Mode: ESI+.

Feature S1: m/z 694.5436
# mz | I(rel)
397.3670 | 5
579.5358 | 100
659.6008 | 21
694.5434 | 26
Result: Tentative composition C37H77NO8P+. Retention 8.9 min.

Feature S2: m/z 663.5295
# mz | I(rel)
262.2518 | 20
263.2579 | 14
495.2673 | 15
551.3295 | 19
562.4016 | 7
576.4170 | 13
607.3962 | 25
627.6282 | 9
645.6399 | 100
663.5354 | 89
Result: Tentative composition C39H76KO5+. This ion alone may not settle the call. Retention 8.8 min.

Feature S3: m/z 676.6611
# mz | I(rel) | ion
262.2532 | 6 | C18H32N+
264.2689 | 25 | C18H34N+
282.2808 | 4 | C18H36NO+
640.6335 | 11 | 
658.6490 | 100 | C44H84NO2+ (loss of H2O)
659.6178 | 6 | 
676.6525 | 49 | 
Result: Tentatively the lipid Cer 44:2;O2 (C44H85NO3, [M+H]+). Estimated probability 0.57. Retention 8.9 min.

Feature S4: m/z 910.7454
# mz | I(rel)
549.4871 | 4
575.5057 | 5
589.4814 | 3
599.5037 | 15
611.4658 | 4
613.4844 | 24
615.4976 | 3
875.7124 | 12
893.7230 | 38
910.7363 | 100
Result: Losses from the precursor: NH3 to 893.7230, H2O + NH3 to 875.7124. No confident formula. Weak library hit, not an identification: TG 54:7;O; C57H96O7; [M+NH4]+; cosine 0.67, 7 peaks. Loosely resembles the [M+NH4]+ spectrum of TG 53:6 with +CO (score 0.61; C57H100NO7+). Retention 9.0 min.

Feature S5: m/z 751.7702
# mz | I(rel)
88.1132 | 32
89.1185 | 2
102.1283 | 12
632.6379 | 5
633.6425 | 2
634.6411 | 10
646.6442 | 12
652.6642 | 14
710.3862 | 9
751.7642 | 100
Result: Small ions: 102.1283 C6H16N+, 88.1132 C5H14N+. No confident formula. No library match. Retention 8.9 min.

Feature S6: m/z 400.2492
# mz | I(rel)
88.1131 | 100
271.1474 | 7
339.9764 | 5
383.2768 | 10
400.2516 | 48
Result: Candidate ion formulas, none certain: C24H34NO4+ (score 0.61, explains 49%). The first would be C24H33NO4 as [M+H]+. Assuming C24H34NO4+: assigned ions: 271.1474 C21H19+, 88.1131 C5H14N+. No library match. Retention 8.8 min.

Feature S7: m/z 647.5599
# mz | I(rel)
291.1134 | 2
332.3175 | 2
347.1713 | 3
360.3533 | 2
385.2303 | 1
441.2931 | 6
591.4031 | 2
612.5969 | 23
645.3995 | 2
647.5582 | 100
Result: Tentative composition C39H76NaO5+. Retention 8.9 min.

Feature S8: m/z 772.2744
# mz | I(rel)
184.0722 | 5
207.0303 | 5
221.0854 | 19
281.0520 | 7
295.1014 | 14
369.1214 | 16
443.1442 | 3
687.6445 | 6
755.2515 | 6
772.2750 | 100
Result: Likely siloxane background ion. Estimated probability 0.95. Retention 9.1 min.

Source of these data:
Organism or sample type: Rattus norvegicus
Run details: strain: low responder to training (LRT); method: RP LC-QTOF; time: 106 week of age; sex: Female; material: plasma; treatment: 8 weeks exercise training
Data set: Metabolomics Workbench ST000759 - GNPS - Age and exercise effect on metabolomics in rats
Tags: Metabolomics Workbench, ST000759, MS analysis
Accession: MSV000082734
